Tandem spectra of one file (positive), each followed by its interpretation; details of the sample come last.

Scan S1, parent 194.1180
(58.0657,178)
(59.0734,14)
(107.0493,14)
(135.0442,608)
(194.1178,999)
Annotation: Tentatively (4-carboxyphenyl)methyl-trimethylazanium, C[N+](C)(C)Cc1ccc(C(=O)O)cc1 (C11H16NO2, [M]+). (p = 0.58). Elutes at 3.1 min.
Structure candidates for C11H16NO2 [M]+, most likely first: 0.58 (4-carboxyphenyl)methyl-trimethylazanium, C[N+](C)(C)Cc1ccc(C(=O)O)cc1 | 0.06 (3-carboxyphenyl)methyl-trimethylazanium, C[N+](C)(C)Cc1cccc(C(=O)O)c1 | 0.36 something else
Peaks: 194.1178: precursor | 135.0442: C8H7O2+ (C3H9N lost) | 58.0657: C3H8N+

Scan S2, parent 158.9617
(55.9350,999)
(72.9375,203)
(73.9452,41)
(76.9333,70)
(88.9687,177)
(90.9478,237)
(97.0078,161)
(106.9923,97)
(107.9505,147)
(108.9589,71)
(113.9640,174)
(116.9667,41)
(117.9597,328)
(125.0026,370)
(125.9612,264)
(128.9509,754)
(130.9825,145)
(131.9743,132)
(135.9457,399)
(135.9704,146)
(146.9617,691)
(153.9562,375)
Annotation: Likely inorganic or metal-containing ion. (p = 0.80). Elutes at 3.1 min.

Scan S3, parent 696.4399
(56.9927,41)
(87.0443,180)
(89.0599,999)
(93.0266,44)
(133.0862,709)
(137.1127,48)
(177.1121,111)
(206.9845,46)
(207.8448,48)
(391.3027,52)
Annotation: Likely HO-PEG15-OH, OCCOCCOCCOCCOCCOCCOCCOCCOCCOCCOCCOCCOCCOCCOCCO (C30H62O16, [M+NH4]+). Class: Organooxygen compounds. (p = 0.88). Elutes at 3.1 min.
Structure candidates for C30H62O16 [M+NH4]+, most likely first: 0.88 HO-PEG15-OH, OCCOCCOCCOCCOCCOCCOCCOCCOCCOCCOCCOCCOCCOCCOCCO | 0.12 something else
Peaks: 177.1121: C8H17O4+ (piece *CCOCCOCCOCCO) | 133.0862: C6H13O3+ (piece *CCOCCOCCO) | 89.0599: C4H9O2+ (piece *CCOCCO) | 87.0443: C4H7O2+

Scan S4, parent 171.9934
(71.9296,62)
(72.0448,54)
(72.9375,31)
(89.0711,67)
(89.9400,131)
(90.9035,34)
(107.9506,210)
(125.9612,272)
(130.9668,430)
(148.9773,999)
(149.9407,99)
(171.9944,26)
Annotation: Likely inorganic or metal-containing ion. (p = 0.80). Elutes at 3.2 min.

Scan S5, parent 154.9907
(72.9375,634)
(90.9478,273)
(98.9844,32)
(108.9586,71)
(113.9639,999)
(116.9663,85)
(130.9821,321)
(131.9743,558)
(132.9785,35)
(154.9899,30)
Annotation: Likely inorganic or metal-containing ion. (p = 0.80). Elutes at 3.2 min.

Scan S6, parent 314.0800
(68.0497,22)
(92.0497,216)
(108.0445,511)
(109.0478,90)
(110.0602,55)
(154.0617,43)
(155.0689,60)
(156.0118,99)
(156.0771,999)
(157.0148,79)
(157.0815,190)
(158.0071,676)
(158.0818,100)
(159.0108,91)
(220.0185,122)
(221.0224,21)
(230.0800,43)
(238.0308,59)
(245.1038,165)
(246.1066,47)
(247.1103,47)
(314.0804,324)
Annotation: Not annotated. Elutes at 3.5 min.

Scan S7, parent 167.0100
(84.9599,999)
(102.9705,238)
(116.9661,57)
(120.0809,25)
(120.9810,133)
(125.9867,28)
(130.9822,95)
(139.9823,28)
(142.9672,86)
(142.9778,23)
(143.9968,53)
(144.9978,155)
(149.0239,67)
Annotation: Reads as calcium adduct ion (CaC5H7N2O2+). (p = 0.89). Elutes at 3.6 min.

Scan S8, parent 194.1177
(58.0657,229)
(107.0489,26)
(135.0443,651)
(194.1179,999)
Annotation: Tentatively (4-carboxyphenyl)methyl-trimethylazanium, C[N+](C)(C)Cc1ccc(C(=O)O)cc1 (C11H16NO2, [M]+). (p = 0.58). Elutes at 3.6 min.
Structure candidates for C11H16NO2 [M]+, most likely first: 0.58 (4-carboxyphenyl)methyl-trimethylazanium, C[N+](C)(C)Cc1ccc(C(=O)O)cc1 | 0.06 (3-carboxyphenyl)methyl-trimethylazanium, C[N+](C)(C)Cc1cccc(C(=O)O)c1 | 0.36 something else
Peaks: 194.1179: precursor | 135.0443: C8H7O2+ (C3H9N lost) | 107.0489: C7H7O+ (C4H9NO lost) | 58.0657: C3H8N+

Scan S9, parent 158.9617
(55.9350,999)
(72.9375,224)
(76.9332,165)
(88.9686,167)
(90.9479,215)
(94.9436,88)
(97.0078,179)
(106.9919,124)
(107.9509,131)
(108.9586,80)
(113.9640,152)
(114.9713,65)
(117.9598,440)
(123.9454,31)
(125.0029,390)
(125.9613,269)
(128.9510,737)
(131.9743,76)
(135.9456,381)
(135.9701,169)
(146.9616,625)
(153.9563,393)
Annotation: Likely inorganic or metal-containing ion. (p = 0.80). Elutes at 3.6 min.

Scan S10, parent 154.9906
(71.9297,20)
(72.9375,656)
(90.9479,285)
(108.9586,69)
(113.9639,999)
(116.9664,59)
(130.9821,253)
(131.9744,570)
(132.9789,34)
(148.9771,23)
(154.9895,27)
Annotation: Likely inorganic or metal-containing ion. (p = 0.80). Elutes at 3.7 min.

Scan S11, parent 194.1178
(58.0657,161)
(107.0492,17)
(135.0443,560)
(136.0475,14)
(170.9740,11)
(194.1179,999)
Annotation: Tentatively (4-carboxyphenyl)methyl-trimethylazanium, C[N+](C)(C)Cc1ccc(C(=O)O)cc1 (C11H16NO2, [M]+). (p = 0.58). Elutes at 4.1 min.
Structure candidates for C11H16NO2 [M]+, most likely first: 0.58 (4-carboxyphenyl)methyl-trimethylazanium, C[N+](C)(C)Cc1ccc(C(=O)O)cc1 | 0.06 (3-carboxyphenyl)methyl-trimethylazanium, C[N+](C)(C)Cc1cccc(C(=O)O)c1 | 0.36 something else
Peaks: 194.1179: precursor | 135.0443: C8H7O2+ (C3H9N lost) | 58.0657: C3H8N+

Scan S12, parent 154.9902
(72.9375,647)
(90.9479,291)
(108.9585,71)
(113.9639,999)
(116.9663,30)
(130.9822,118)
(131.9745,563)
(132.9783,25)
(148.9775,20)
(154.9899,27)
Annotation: Likely inorganic or metal-containing ion. (p = 0.80). Elutes at 4.2 min.

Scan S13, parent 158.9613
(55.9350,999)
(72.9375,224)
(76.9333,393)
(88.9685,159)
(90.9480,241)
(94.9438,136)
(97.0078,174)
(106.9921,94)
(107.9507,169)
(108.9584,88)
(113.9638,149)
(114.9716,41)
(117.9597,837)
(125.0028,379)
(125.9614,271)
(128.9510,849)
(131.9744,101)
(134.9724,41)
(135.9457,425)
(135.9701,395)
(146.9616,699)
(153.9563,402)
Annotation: Likely inorganic or metal-containing ion. (p = 0.80). Elutes at 4.2 min.

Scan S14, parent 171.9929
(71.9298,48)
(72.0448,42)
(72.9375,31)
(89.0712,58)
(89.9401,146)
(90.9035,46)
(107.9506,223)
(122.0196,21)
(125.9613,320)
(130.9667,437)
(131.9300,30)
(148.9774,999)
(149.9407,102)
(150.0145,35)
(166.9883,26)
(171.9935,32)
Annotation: Likely inorganic or metal-containing ion. (p = 0.80). Elutes at 4.2 min.

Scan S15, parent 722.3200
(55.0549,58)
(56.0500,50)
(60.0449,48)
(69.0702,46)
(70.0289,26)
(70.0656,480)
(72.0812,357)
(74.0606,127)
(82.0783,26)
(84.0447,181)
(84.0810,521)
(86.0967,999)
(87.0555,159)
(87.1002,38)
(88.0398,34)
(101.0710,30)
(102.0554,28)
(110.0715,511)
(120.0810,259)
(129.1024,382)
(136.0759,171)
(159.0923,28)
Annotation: Best ion formula, uncertain: C35H49N5NaO8S+. Another ion of the same compound would help confirm this. (p = 0.63). Elutes at 4.3 min.
Peaks: 136.0759: C8H10NO+ | 129.1024: C6H13N2O+ | 120.0810: C8H10N+ | 110.0715: C5H8N3+ | 87.0555: C3H7N2O+ | 86.0967: C5H12N+ | 84.0810: C5H10N+ | 84.0447: C4H6NO+ | 74.0606: C3H8NO+ | 72.0812: C4H10N+ | 70.0656: C4H8N+ | 69.0702: C5H9+ | 60.0449: C2H6NO+ | 56.0500: C3H6N+ | 55.0549: C4H7+

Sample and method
Source: Mus musculus
Instrument: Q Exactive
Study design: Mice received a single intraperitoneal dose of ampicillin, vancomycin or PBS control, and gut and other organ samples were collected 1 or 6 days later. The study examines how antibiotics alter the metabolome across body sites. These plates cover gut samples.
This injection: material: esophagus; method: reverse phase C18, positive ESI, Q Exactive; extract: methanol-water (1:1)
Project: ABX 3D Mouse Plates 1-16
Accession: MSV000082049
